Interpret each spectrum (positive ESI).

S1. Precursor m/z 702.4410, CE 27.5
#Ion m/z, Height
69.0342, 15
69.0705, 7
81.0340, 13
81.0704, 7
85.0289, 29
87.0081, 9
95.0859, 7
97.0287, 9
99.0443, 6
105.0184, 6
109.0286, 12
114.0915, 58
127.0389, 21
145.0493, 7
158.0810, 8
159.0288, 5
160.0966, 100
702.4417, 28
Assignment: Best ion formula, uncertain: C36H64NO12+.
Peak assignments: m/z 69.0342 C4H5O+; m/z 69.0705 C5H9+; m/z 81.0340 C5H5O+; m/z 81.0704 C6H9+; m/z 85.0289 C4H5O2+; m/z 87.0081 C3H3O3+; m/z 95.0859 C7H11+; m/z 97.0287 C5H5O2+; m/z 99.0443 C5H7O2+; m/z 105.0184 C3H5O4+; m/z 109.0286 C6H5O2+; m/z 127.0389 C6H7O3+; m/z 145.0493 C6H9O4+; m/z 158.0810 C7H12NO3+; m/z 159.0288 C6H7O5+; m/z 160.0966 C7H14NO3+; m/z 702.4417 C36H64NO12+ precursor

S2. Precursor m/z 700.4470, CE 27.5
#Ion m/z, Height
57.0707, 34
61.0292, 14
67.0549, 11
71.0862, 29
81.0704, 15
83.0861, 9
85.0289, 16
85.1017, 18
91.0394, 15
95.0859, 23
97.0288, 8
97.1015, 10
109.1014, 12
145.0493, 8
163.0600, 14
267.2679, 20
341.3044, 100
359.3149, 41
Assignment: Best ion formula, uncertain: C33H66NO14+.
Peak assignments: m/z 57.0707 C4H9+; m/z 61.0292 C2H5O2+; m/z 67.0549 C5H7+; m/z 71.0862 C5H11+; m/z 81.0704 C6H9+; m/z 83.0861 C6H11+; m/z 85.0289 C4H5O2+; m/z 85.1017 C6H13+; m/z 91.0394 C3H7O3+; m/z 95.0859 C7H11+; m/z 97.0288 C5H5O2+; m/z 97.1015 C7H13+; m/z 109.1014 C8H13+; m/z 145.0493 C6H9O4+; m/z 163.0600 C6H11O5+; m/z 267.2679 C18H35O+; m/z 341.3044 C21H41O3+; m/z 359.3149 C21H43O4+

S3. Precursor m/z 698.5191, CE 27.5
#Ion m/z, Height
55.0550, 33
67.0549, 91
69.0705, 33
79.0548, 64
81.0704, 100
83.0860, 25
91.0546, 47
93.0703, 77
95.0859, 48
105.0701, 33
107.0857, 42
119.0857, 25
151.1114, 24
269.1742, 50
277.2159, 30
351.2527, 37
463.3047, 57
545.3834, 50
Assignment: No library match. No formula scored well. By mass alone: 151.1114 C10H15O+, 119.0857 C9H11+, 107.0857 C8H11+, 105.0701 C8H9+, 95.0859 C7H11+, 93.0703 C7H9+, 91.0546 C7H7+, 83.0860 C6H11+, 81.0704 C6H9+, 79.0548 C6H7+.

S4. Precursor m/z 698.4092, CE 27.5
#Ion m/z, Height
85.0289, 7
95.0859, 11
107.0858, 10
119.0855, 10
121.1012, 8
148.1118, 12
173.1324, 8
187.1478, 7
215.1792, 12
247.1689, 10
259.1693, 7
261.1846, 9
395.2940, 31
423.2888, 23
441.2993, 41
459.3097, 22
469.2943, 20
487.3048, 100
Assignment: Likely formula C36H56O12 ([M+NH4]+, ion C36H60NO12+).
Peak assignments: m/z 85.0289 C4H5O2+; m/z 95.0859 C7H11+; m/z 107.0858 C8H11+; m/z 119.0855 C9H11+; m/z 121.1012 C9H13+; m/z 173.1324 C13H17+; m/z 187.1478 C14H19+; m/z 215.1792 C16H23+; m/z 247.1689 C16H23O2+; m/z 259.1693 C17H23O2+; m/z 261.1846 C17H25O2+; m/z 395.2940 C27H39O2+; m/z 441.2993 C28H41O4+; m/z 459.3097 C28H43O5+; m/z 487.3048 C29H43O6+
Structure candidates for C36H56O12 [M+NH4]+, most likely first: Suavissimoside R1, CC1CCC2(C(=O)OC3OC(CO)C(O)C(O)C3O)CCC3(C)C(=CCC4C5(C)CC(O)C(O)C(C)(C(=O)O)C5CCC43C)C2C1(C)O (14%); CC1CCC2(C(=O)OC3OC(CO)C(O)C(O)C3O)CCC3(C)C(=CCC4C5(C)CC(O)C(O)C(C)(OC=O)C5CCC43C)C2C1(C)O (4%); CC1(C)CCC2(C(=O)OC3OC(CO)C(O)C(O)C3O)CCC3(C)C(=CCC4C5(C)CC(O)C(O)C(C)(OC=O)C5CCC43C)C2C1O (3%); not listed (79%)

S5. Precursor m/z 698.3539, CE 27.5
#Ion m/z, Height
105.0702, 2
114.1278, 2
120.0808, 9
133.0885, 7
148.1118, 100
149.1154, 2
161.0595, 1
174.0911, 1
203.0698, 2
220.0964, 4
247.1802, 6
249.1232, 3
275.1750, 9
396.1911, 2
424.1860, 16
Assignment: Best ion formula, uncertain: C39H48N5O7+.
Peak assignments: m/z 120.0808 C8H10N+; m/z 148.1118 C10H14N+; m/z 247.1802 C15H23N2O+; m/z 275.1750 C16H23N2O2+; m/z 424.1860 C23H26N3O5+

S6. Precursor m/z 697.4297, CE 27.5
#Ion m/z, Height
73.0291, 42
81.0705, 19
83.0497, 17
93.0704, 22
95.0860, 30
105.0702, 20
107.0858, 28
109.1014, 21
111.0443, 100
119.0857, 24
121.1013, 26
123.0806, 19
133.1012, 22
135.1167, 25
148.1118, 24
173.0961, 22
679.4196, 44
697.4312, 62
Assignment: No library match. No formula scored well. Losses from the precursor: H2O to 679.4196. By mass alone: 148.1118 C10H14N+, 135.1167 C10H15+, 133.1012 C10H13+, 123.0806 C8H11O+, 121.1013 C9H13+, 119.0857 C9H11+, 111.0443 C6H7O2+, 109.1014 C8H13+, 107.0858 C8H11+, 105.0702 C8H9+, 95.0860 C7H11+, 93.0704 C7H9+, 83.0497 C5H7O+.

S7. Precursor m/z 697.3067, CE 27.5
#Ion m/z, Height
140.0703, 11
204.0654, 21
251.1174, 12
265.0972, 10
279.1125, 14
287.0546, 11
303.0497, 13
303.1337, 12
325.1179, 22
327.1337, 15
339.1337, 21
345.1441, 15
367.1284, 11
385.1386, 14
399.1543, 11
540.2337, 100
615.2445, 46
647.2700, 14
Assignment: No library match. No formula scored well. By mass alone: 140.0703 C7H10NO2+.

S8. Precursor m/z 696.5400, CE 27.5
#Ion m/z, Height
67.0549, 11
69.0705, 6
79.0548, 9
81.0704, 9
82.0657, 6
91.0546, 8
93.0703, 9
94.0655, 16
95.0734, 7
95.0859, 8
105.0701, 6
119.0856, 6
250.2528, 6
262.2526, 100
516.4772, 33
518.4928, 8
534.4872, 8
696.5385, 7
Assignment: A weak lead: HexCer 34:3;O2, C40H73NO8, [M+H]+.
Peak assignments: m/z 67.0549 C5H7+; m/z 69.0705 C5H9+; m/z 79.0548 C6H7+; m/z 81.0704 C6H9+; m/z 82.0657 C5H8N+; m/z 91.0546 C7H7+; m/z 93.0703 C7H9+; m/z 94.0655 C6H8N+; m/z 95.0859 C7H11+; m/z 105.0701 C8H9+; m/z 119.0856 C9H11+; m/z 250.2528 C17H32N+; m/z 262.2526 C18H32N+; m/z 516.4772 C34H62NO2+; m/z 518.4928 C34H64NO2+; m/z 534.4872 C34H64NO3+; m/z 696.5385 C40H74NO8+ precursor

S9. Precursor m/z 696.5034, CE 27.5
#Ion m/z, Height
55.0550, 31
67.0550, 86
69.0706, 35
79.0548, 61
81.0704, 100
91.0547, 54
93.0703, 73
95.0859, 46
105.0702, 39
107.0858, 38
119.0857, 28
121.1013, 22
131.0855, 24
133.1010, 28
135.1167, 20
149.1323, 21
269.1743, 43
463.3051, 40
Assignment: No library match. No formula scored well. By mass alone: 149.1323 C11H17+, 135.1167 C10H15+, 133.1010 C10H13+, 131.0855 C10H11+, 121.1013 C9H13+, 119.0857 C9H11+, 107.0858 C8H11+, 105.0702 C8H9+, 95.0859 C7H11+, 93.0703 C7H9+, 91.0547 C7H7+, 81.0704 C6H9+, 79.0548 C6H7+.

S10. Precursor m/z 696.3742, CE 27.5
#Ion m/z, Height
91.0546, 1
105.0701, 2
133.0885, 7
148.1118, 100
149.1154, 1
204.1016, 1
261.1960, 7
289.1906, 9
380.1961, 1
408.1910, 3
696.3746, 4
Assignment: Best ion formula, uncertain: C40H50N5O6+.
Peak assignments: m/z 148.1118 C10H14N+; m/z 261.1960 C16H25N2O+; m/z 289.1906 C17H25N2O2+; m/z 696.3746 C40H50N5O6+ precursor

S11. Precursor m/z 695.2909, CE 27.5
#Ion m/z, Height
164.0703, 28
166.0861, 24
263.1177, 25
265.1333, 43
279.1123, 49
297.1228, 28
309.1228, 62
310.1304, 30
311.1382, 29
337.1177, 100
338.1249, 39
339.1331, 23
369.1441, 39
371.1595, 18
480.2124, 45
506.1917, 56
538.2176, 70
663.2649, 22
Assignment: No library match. No formula scored well. Losses from the precursor: CH4O to 663.2649.

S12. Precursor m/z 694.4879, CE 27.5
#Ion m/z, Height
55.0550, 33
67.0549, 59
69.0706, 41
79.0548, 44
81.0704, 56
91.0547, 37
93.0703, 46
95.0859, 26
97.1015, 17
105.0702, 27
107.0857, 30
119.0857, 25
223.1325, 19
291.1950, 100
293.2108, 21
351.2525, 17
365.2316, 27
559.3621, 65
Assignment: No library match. No formula scored well. By mass alone: 119.0857 C9H11+, 107.0857 C8H11+, 105.0702 C8H9+, 97.1015 C7H13+, 95.0859 C7H11+, 93.0703 C7H9+, 91.0547 C7H7+, 81.0704 C6H9+, 79.0548 C6H7+.

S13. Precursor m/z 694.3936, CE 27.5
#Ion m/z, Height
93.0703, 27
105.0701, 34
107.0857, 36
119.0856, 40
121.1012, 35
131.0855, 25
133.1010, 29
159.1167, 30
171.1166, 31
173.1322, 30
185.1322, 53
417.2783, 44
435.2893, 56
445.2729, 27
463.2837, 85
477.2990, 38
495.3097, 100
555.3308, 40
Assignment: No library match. Ranked ion formulas (unconfirmed): C40H56NO9+ (score 0.51, explains 95%). The first would be C40H55NO9 as [M+H]+. If C40H56NO9+: main product ions: 555.3308 C33H47O7+, 495.3097 C31H43O5+, 463.2837 C30H39O4+, 445.2729 C30H37O3+, 435.2893 C29H39O3+, 417.2783 C29H37O2+, 185.1322 C14H17+, 173.1322 C13H17+, 171.1166 C13H15+, 159.1167 C12H15+, 133.1010 C10H13+, 131.0855 C10H11+, 121.1012 C9H13+, 119.0856 C9H11+, 107.0857 C8H11+, 105.0701 C8H9+, 93.0703 C7H9+.

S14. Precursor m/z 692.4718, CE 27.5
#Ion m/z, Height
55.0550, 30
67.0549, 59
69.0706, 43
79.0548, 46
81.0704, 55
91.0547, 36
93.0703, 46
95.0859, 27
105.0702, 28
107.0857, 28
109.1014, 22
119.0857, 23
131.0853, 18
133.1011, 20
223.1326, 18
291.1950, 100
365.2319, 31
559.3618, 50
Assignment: Likely formula C39H62O9 ([M+NH4]+, ion C39H66NO9+).
Peak assignments: m/z 55.0550 C4H7+; m/z 67.0549 C5H7+; m/z 69.0706 C5H9+; m/z 79.0548 C6H7+; m/z 81.0704 C6H9+; m/z 91.0547 C7H7+; m/z 93.0703 C7H9+; m/z 95.0859 C7H11+; m/z 105.0702 C8H9+; m/z 107.0857 C8H11+; m/z 109.1014 C8H13+; m/z 119.0857 C9H11+; m/z 131.0853 C10H11+; m/z 133.1011 C10H13+; m/z 223.1326 C13H19O3+; m/z 291.1950 C18H27O3+; m/z 365.2319 C21H33O5+

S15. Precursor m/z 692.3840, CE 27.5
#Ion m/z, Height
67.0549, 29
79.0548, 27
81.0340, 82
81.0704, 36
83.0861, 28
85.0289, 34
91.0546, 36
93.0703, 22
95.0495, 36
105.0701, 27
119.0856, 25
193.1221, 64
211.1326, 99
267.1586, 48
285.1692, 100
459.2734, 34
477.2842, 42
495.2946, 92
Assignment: A weak lead: MGDG 24:4;O4, C33H54O14, [M+NH4]+.
Peak assignments: m/z 67.0549 C5H7+; m/z 79.0548 C6H7+; m/z 81.0340 C5H5O+; m/z 81.0704 C6H9+; m/z 83.0861 C6H11+; m/z 85.0289 C4H5O2+; m/z 91.0546 C7H7+; m/z 93.0703 C7H9+; m/z 95.0495 C6H7O+; m/z 105.0701 C8H9+; m/z 119.0856 C9H11+; m/z 193.1221 C12H17O2+; m/z 211.1326 C12H19O3+; m/z 267.1586 C15H23O4+; m/z 285.1692 C15H25O5+; m/z 495.2946 C27H43O8+

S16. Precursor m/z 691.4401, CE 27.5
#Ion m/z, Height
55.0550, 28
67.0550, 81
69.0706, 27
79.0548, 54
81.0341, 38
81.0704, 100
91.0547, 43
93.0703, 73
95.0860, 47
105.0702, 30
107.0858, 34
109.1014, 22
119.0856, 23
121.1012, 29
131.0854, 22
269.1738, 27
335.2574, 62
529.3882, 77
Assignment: Best ion formula, uncertain: C39H63O10+.
Peak assignments: m/z 55.0550 C4H7+; m/z 67.0550 C5H7+; m/z 69.0706 C5H9+; m/z 79.0548 C6H7+; m/z 81.0341 C5H5O+; m/z 81.0704 C6H9+; m/z 91.0547 C7H7+; m/z 93.0703 C7H9+; m/z 95.0860 C7H11+; m/z 105.0702 C8H9+; m/z 107.0858 C8H11+; m/z 109.1014 C8H13+; m/z 119.0856 C9H11+; m/z 121.1012 C9H13+; m/z 131.0854 C10H11+; m/z 335.2574 C21H35O3+; m/z 529.3882 C33H53O5+

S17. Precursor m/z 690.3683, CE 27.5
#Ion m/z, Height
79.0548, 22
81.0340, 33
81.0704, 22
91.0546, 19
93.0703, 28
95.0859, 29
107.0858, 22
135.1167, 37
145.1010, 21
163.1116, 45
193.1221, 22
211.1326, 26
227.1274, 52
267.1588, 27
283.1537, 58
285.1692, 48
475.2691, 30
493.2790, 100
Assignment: A weak lead: MGDG 24:5;O4, C33H52O14, [M+NH4]+.
Peak assignments: m/z 79.0548 C6H7+; m/z 81.0340 C5H5O+; m/z 81.0704 C6H9+; m/z 91.0546 C7H7+; m/z 93.0703 C7H9+; m/z 95.0859 C7H11+; m/z 107.0858 C8H11+; m/z 135.1167 C10H15+; m/z 145.1010 C11H13+; m/z 163.1116 C11H15O+; m/z 193.1221 C12H17O2+; m/z 211.1326 C12H19O3+; m/z 227.1274 C12H19O4+; m/z 267.1588 C15H23O4+; m/z 283.1537 C15H23O5+; m/z 285.1692 C15H25O5+; m/z 493.2790 C27H41O8+

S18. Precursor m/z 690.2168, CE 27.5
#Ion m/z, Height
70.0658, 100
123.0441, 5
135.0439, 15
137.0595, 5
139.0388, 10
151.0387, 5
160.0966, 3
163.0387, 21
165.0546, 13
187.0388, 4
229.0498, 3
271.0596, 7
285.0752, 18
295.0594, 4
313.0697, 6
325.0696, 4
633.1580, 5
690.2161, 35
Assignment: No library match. No formula scored well. By mass alone: 139.0388 C7H7O3+, 123.0441 C7H7O2+.

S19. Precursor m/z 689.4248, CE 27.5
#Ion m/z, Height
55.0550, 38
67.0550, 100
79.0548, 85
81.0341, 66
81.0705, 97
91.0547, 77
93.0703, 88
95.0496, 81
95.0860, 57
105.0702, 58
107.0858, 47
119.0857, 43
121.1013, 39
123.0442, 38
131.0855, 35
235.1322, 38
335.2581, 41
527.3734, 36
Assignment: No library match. No formula scored well. Losses from the precursor: C6H10O5 to 527.3734. By mass alone: 131.0855 C10H11+, 123.0442 C7H7O2+, 121.1013 C9H13+, 119.0857 C9H11+, 107.0858 C8H11+, 105.0702 C8H9+, 95.0860 C7H11+, 95.0496 C6H7O+, 93.0703 C7H9+, 91.0547 C7H7+, 81.0705 C6H9+, 81.0341 C5H5O+, 79.0548 C6H7+.

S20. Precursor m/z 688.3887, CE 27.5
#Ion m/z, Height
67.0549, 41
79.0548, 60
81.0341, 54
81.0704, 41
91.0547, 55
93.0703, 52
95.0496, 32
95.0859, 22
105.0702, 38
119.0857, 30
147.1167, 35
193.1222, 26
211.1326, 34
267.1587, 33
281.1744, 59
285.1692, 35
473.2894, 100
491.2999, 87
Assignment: Likely formula C34H54O13 ([M+NH4]+, ion C34H58NO13+).
Peak assignments: m/z 67.0549 C5H7+; m/z 79.0548 C6H7+; m/z 81.0341 C5H5O+; m/z 81.0704 C6H9+; m/z 91.0547 C7H7+; m/z 93.0703 C7H9+; m/z 95.0496 C6H7O+; m/z 95.0859 C7H11+; m/z 105.0702 C8H9+; m/z 119.0857 C9H11+; m/z 147.1167 C11H15+; m/z 193.1222 C12H17O2+; m/z 211.1326 C12H19O3+; m/z 267.1587 C15H23O4+; m/z 281.1744 C16H25O4+; m/z 285.1692 C15H25O5+; m/z 491.2999 C28H43O7+

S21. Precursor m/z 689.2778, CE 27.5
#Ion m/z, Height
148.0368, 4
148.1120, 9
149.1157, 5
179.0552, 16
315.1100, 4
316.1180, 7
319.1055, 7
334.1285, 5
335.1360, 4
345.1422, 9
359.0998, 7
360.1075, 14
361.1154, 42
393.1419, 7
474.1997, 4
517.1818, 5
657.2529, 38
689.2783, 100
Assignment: Best ion formula, uncertain: C34H42N4NaO10+.
Peak assignments: m/z 148.0368 C6H7NNaO2+; m/z 148.1120 C10H14N+; m/z 316.1180 C17H18NO5+; m/z 319.1055 C17H16N2NaO3+; m/z 334.1285 C17H20NO6+; m/z 345.1422 C16H22N2NaO5+; m/z 360.1075 C18H18NO7+; m/z 474.1997 C25H29N3NaO5+; m/z 517.1818 C25H29N2O10+; m/z 657.2529 C33H38N4NaO9+ (CH4O lost); m/z 689.2783 C34H42N4NaO10+ precursor
Structure candidates for C34H42N4O10 [M+Na]+, most likely first: COC(=O)C1C(=O)c2c([nH]c(CC3NC(=O)C(C)=C3CCO)c2C)C1c1[nH]c(CC2NC(=O)C(C(O)CO)=C2C)c(C)c1CCC(=O)O (in silico) (14%); not listed (86%)

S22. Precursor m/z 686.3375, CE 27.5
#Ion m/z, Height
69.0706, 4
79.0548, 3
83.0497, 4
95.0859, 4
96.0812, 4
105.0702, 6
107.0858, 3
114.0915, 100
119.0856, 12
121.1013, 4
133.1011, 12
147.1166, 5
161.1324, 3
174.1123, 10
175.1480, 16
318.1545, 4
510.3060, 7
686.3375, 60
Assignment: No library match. Ranked ion formulas (unconfirmed): C33H52NO14+ (score 0.72, explains 93%). If C33H52NO14+: fragment formulas: 510.3060 C27H44NO8+, 318.1545 C14H24NO7+, 175.1480 C13H19+, 174.1123 C8H16NO3+, 147.1166 C11H15+, 133.1011 C10H13+, 121.1013 C9H13+, 119.0856 C9H11+, 105.0702 C8H9+, 95.0859 C7H11+, 83.0497 C5H7O+, 69.0706 C5H9+.

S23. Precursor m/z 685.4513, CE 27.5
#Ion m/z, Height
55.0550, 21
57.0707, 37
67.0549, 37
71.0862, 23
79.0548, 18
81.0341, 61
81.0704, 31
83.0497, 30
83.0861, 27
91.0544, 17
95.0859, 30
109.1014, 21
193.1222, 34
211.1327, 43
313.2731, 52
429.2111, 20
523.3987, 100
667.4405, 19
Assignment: Best ion formula, uncertain: C37H65O11+.
Peak assignments: m/z 55.0550 C4H7+; m/z 57.0707 C4H9+; m/z 67.0549 C5H7+; m/z 71.0862 C5H11+; m/z 79.0548 C6H7+; m/z 81.0341 C5H5O+; m/z 81.0704 C6H9+; m/z 83.0497 C5H7O+; m/z 83.0861 C6H11+; m/z 91.0544 C7H7+; m/z 95.0859 C7H11+; m/z 109.1014 C8H13+; m/z 193.1222 C12H17O2+; m/z 211.1327 C12H19O3+; m/z 313.2731 C19H37O3+; m/z 429.2111 C21H33O9+; m/z 523.3987 C31H55O6+; m/z 667.4405 C37H63O10+ (H2O lost)

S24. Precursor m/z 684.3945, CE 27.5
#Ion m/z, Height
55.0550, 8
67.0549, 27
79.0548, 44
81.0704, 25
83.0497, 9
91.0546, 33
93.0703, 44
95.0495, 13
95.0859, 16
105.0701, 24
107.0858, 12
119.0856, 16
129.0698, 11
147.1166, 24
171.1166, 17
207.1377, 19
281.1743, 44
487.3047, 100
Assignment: Likely formula C35H54O12 ([M+NH4]+, ion C35H58NO12+).
Peak assignments: m/z 55.0550 C4H7+; m/z 67.0549 C5H7+; m/z 79.0548 C6H7+; m/z 81.0704 C6H9+; m/z 83.0497 C5H7O+; m/z 91.0546 C7H7+; m/z 93.0703 C7H9+; m/z 95.0495 C6H7O+; m/z 95.0859 C7H11+; m/z 105.0701 C8H9+; m/z 107.0858 C8H11+; m/z 119.0856 C9H11+; m/z 129.0698 C10H9+; m/z 147.1166 C11H15+; m/z 171.1166 C13H15+; m/z 207.1377 C13H19O2+; m/z 281.1743 C16H25O4+; m/z 487.3047 C29H43O6+

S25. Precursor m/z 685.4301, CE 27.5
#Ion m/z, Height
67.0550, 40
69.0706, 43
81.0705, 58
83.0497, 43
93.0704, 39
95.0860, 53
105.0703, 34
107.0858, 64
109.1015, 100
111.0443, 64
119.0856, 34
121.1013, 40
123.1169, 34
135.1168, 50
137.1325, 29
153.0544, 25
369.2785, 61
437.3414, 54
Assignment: Best ion formula, uncertain: C40H61O9+.
Peak assignments: m/z 67.0550 C5H7+; m/z 69.0706 C5H9+; m/z 81.0705 C6H9+; m/z 83.0497 C5H7O+; m/z 93.0704 C7H9+; m/z 95.0860 C7H11+; m/z 105.0703 C8H9+; m/z 107.0858 C8H11+; m/z 109.1015 C8H13+; m/z 111.0443 C6H7O2+; m/z 119.0856 C9H11+; m/z 121.1013 C9H13+; m/z 123.1169 C9H15+; m/z 135.1168 C10H15+; m/z 137.1325 C10H17+; m/z 153.0544 C8H9O3+; m/z 369.2785 C25H37O2+; m/z 437.3414 C30H45O2+

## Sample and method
Study organism: Ziziphus jujuba
Instrument: Q Exactive
Project: Reference metabolome of Ziziphus jujuba, several tissues, redundant spectra removed
